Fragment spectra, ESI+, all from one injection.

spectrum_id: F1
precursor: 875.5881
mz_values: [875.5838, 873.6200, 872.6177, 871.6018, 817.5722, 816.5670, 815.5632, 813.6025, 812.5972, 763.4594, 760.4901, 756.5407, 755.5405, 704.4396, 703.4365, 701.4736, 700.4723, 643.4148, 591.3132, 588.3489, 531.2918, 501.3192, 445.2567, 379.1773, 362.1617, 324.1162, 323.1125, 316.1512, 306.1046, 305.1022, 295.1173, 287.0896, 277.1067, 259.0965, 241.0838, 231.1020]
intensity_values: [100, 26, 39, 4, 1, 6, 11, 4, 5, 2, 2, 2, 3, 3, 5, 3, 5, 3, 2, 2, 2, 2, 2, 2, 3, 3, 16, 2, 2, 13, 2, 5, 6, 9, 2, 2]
label: ["C48H84NaO12+ precursor", null, null, null, null, null, "C46H80NaO10+ (loss of C2H4O2)", null, null, "C40H68NaO12+ (loss of C8H16)", null, null, null, null, "C38H64NaO10+ (loss of C10H20O2)", "C36H70NaO11+ (loss of C12H14O)", null, "C36H60NaO8+", "C30H48NaO10+", null, "C28H44NaO8+", null, null, "C20H27O7+", null, null, null, null, null, null, null, null, null, null, null, "C14H15O3+"]
ID: Tentative composition C48H84NaO12+. Retention time: 436 s.

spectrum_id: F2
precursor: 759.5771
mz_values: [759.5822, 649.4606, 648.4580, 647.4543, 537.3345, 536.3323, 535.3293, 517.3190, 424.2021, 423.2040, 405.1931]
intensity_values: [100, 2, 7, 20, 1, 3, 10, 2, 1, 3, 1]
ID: Ranked ion formulas (unconfirmed): C46H79O8+, score 0.31. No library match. Retention time: 558 s.

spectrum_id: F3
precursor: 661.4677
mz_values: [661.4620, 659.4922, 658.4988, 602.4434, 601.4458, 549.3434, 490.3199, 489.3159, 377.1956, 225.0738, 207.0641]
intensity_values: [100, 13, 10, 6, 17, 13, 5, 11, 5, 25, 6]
label: ["C37H66NaO8+ precursor", null, null, null, null, "C29H50NaO8+ (loss of C8H16)", null, "C27H46NaO6+ (loss of C10H20O2)", "C19H30NaO6+", null, null]
ID: Likely formula C37H66O8 ([M+Na]+, ion C37H66NaO8+). Retention time: 417 s.

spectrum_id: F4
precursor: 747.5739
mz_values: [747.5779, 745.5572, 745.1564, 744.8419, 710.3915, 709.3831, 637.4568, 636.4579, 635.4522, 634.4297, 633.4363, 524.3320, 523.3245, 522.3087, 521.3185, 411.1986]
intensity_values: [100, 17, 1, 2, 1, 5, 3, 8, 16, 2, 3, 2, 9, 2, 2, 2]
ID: Ranked ion formulas (unconfirmed): C52H75O3+, score 0.24. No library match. Retention time: 533 s.

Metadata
Species: Pseudomonas fluorescens
Acquired on: micrOTOF-Q II
Study design: Extracts from many Pseudomonas fluorescens isolates from wheat were profiled by mass spectrometry to survey specialized metabolites. The runs are individual isolates with no experimental intervention.
Sample metadata: method: micrOTOF-Q II; material: bacterial culture extract
Project: 370 UK Pseudomonas
Keywords: Pseudomonas, specialized metabolites, natural products
MassIVE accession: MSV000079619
